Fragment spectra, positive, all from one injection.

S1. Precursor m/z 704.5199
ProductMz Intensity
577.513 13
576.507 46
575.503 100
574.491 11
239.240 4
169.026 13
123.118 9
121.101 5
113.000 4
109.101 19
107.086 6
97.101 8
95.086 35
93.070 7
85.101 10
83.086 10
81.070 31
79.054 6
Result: [M+NH4]+ of C38H71O8P; a weak lead is CCCCCC=CCC=CCCCCCCCC(=O)OC(COC(=O)CCCCCCCCCCCCCCC)COP(=O)(O)OC or something close to it. Class: Glycerophospholipids. Estimated probability 0.54. Eluted at 402 s.
Chance of each structure for C38H71O8P [M+NH4]+: CCCCCC=CCC=CCCCCCCCC(=O)OC(COC(=O)CCCCCCCCCCCCCCC)COP(=O)(O)OC, p=0.54; CCCCCC=CCC=CCCCCCCCC(=O)OCC(COP(=O)(O)OC)OC(=O)CCCCCCCCCCCCCCC (in silico), p=0.04; CCCCCC=CCCCCCCCC(=O)OCC(COP(=O)(O)OC)OC(=O)CCCCCCCC=CCCCCCCCCC, p=0.03; other, p=0.39

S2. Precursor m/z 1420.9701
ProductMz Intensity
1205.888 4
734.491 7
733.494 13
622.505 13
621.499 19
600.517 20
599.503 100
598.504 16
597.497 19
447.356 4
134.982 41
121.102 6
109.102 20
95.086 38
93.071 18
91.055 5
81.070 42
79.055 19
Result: Fragments with one fitting formula: 95.086 C7H11+, 93.071 C7H9+, 91.055 C7H7+, 81.070 C6H9+, 79.055 C6H7+. Eluted at 403 s.

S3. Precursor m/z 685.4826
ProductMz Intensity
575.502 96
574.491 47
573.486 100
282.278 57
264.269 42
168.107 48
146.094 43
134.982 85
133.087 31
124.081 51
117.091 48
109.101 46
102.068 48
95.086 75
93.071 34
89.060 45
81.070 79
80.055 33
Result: Tentatively the lipid PA 35:3 (C38H69O8P, [M+H]+). Estimated probability 0.50. Eluted at 401 s.

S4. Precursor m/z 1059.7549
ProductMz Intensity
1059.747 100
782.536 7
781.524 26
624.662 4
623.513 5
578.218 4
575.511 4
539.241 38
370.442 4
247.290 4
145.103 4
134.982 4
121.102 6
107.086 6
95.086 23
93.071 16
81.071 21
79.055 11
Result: Fragments with one fitting formula: 121.102 C9H13+, 107.086 C8H11+, 95.086 C7H11+, 93.071 C7H9+, 81.071 C6H9+, 79.055 C6H7+. Eluted at 403 s.

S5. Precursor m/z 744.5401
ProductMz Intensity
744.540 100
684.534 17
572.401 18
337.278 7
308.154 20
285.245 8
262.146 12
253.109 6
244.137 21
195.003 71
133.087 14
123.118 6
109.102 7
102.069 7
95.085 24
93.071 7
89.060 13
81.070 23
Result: Fragments with one fitting formula: 109.102 C8H13+, 95.085 C7H11+, 93.071 C7H9+, 89.060 C4H9O2+, 81.070 C6H9+. Possible markers: 89.060 (polyethylene glycol unit). Eluted at 400 s.

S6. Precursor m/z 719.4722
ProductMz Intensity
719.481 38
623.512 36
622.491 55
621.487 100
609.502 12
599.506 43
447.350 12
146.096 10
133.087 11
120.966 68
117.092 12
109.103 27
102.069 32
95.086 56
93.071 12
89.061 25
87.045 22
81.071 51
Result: Fragments with one fitting formula: 146.096 C10H12N+, 95.086 C7H11+, 93.071 C7H9+, 89.061 C4H9O2+, 87.045 C4H7O2+. Possible markers: 89.061 (polyethylene glycol unit). Eluted at 402 s.

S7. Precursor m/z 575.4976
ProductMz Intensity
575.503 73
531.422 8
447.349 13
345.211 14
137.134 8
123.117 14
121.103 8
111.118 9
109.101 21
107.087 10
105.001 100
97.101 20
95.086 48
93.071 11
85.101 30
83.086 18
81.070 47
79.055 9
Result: Fragments with one fitting formula: 123.117 C9H15+, 109.101 C8H13+, 97.101 C7H13+, 95.086 C7H11+, 93.071 C7H9+, 85.101 C6H13+, 83.086 C6H11+, 81.070 C6H9+. Eluted at 399 s.

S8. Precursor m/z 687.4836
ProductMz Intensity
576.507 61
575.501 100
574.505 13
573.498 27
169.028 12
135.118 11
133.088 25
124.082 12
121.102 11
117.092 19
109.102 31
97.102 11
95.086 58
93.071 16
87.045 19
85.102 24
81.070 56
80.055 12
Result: Fragments with one fitting formula: 117.092 C6H13O2+, 97.102 C7H13+, 95.086 C7H11+, 93.071 C7H9+, 87.045 C4H7O2+, 81.070 C6H9+. Eluted at 400 s.

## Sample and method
Organism: Zea mays
Mass spectrometer: Q-Exactive
Preparation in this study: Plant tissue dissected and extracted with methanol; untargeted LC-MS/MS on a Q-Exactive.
Material: corn plant tissue
Treatment: untreated control
Extract: methanol
Project: Corn-Bacillus Interaction V
Keywords: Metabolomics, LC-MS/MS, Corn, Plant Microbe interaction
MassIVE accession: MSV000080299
